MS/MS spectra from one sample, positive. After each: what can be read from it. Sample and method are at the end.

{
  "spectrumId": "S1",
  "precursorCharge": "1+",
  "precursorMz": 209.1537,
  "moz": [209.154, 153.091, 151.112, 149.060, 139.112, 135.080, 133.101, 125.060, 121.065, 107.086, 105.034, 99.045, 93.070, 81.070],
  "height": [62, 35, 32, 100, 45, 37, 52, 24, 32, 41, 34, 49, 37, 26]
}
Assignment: Losses from the precursor: C4H8 to 153.091. Fragment formulas: 139.112 C9H15O+, 133.101 C10H13+, 99.045 C5H7O2+. C13H21O2+; most likely C13H20O2 as [M+H]+. No structure assigned. tR 3.3 min.
Structure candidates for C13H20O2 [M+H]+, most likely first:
- hydroxy-beta-ionone, CC(=O)C=CC1=C(C)CC(O)CC1(C)C: 0.06
- CC(=O)C=CC12OC1(C)CCCC2(C)C: 0.04
- something else: 0.90

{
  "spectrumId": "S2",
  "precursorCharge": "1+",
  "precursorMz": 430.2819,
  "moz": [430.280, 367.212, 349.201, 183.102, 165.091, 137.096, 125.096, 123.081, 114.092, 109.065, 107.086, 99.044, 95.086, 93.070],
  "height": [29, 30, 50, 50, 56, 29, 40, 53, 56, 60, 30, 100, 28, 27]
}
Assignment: By mass alone: 137.096 C9H13O+, 114.092 C6H12NO+, 109.065 C7H9O+, 107.086 C8H11+, 99.044 C5H7O2+, 95.086 C7H11+, 93.070 C7H9+. tR 3.3 min.

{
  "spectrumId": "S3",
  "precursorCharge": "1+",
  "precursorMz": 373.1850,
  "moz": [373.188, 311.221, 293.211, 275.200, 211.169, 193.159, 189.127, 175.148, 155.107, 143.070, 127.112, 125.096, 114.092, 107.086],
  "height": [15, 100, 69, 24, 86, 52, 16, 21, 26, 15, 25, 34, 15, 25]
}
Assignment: C18H29O8+; most likely C18H28O8 as [M+H]+. No structure assigned. A better scan would help confirm this. tR 3.3 min.

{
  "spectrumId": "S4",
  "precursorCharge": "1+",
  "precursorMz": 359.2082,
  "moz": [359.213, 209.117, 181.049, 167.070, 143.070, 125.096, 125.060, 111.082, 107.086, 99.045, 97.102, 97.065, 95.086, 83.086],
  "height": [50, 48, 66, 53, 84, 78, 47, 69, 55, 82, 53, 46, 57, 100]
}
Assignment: By mass alone: 143.070 C7H11O3+, 125.060 C7H9O2+, 107.086 C8H11+, 99.045 C5H7O2+, 97.102 C7H13+, 97.065 C6H9O+, 95.086 C7H11+, 83.086 C6H11+. tR 3.4 min.

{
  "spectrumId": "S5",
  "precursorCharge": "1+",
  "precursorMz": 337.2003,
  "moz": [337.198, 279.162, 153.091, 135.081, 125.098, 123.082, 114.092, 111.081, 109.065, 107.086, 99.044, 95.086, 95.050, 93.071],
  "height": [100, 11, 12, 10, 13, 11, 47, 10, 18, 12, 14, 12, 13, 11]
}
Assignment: By mass alone: 114.092 C6H12NO+, 111.081 C7H11O+, 109.065 C7H9O+, 107.086 C8H11+, 99.044 C5H7O2+, 95.086 C7H11+, 95.050 C6H7O+. tR 3.4 min.

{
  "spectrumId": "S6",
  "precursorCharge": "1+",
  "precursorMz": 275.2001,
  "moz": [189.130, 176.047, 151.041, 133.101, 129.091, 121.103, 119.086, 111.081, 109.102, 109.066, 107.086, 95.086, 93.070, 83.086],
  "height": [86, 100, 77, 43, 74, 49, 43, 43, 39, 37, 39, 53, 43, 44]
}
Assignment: The ion is C18H27O2+. tR 3.4 min.

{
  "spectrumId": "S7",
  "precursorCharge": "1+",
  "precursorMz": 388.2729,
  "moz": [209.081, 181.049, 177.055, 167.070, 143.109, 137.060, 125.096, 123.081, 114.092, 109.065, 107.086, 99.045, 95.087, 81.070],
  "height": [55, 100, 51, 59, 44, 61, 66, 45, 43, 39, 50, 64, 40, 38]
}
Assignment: By mass alone: 114.092 C6H12NO+, 109.065 C7H9O+, 107.086 C8H11+, 99.045 C5H7O2+, 81.070 C6H9+. tR 3.4 min.

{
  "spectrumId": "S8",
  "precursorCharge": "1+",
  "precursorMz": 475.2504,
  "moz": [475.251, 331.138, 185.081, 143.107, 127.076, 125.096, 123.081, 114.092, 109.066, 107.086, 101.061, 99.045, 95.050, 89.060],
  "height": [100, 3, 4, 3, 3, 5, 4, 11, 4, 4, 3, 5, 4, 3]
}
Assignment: C21H40NaO10+; most likely C21H40O10 as [M+Na]+. No structure assigned. This ion alone may not settle the call. tR 3.4 min.

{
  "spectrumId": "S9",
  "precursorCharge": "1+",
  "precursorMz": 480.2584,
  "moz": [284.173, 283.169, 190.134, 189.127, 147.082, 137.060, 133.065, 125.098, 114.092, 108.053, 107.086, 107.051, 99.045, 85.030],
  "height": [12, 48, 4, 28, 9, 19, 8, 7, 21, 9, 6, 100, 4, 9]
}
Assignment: The ion is C25H38NO8+. Class: Diarylheptanoids. tR 3.4 min.

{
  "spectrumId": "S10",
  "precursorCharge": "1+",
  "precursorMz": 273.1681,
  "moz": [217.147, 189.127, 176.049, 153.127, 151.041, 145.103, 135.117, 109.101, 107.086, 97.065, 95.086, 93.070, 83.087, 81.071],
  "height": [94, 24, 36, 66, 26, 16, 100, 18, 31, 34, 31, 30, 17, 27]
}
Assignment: By mass alone: 153.127 C10H17O+, 135.117 C10H15+, 109.101 C8H13+, 107.086 C8H11+, 95.086 C7H11+, 93.070 C7H9+. tR 3.4 min.

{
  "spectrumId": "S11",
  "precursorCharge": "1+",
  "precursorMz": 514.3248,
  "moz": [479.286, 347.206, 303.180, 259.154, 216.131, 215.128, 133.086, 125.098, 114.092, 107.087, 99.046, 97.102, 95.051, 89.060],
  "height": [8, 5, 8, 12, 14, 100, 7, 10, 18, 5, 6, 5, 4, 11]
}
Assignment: Fragment formulas: 259.154 C13H23O5+, 215.128 C11H19O4+. C23H48NO11+; most likely C23H44O11 as [M+NH4]+. No structure assigned. tR 3.4 min.

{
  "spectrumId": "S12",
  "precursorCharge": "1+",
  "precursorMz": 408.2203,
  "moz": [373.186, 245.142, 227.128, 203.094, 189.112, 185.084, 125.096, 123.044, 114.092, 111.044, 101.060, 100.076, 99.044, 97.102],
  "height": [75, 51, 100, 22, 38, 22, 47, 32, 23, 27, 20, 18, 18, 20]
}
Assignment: Ion formula probably C18H34NO9+. tR 3.4 min.

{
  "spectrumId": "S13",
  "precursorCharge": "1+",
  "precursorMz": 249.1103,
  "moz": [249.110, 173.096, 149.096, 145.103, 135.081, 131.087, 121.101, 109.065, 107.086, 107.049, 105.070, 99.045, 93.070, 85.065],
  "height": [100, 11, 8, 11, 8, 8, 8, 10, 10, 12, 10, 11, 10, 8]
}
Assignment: C12H18NaO4+; most likely C12H18O4 as [M+Na]+. No structure assigned. This ion alone may not settle the call. tR 3.4 min.

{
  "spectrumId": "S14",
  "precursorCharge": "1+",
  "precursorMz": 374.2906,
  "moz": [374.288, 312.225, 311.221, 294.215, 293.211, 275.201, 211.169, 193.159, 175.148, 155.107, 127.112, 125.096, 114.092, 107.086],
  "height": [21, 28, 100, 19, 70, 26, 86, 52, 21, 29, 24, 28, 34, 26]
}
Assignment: Ion formula probably C20H40NO5+. A better scan would help confirm this. tR 3.4 min.

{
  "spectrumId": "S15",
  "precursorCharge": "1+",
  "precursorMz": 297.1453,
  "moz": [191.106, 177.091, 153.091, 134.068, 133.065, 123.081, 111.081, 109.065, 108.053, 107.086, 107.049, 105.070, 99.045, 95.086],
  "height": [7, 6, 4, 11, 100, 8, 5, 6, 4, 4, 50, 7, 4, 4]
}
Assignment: Ion formula probably C17H22NaO3+. This ion alone may not settle the call. tR 3.4 min.

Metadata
Source given for the study: environmental samples
Acquired on: Q Exactive
Study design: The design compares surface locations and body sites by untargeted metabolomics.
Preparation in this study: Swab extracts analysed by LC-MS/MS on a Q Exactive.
This injection: material: car surface swab
Data set: MS Human habitat Group 3
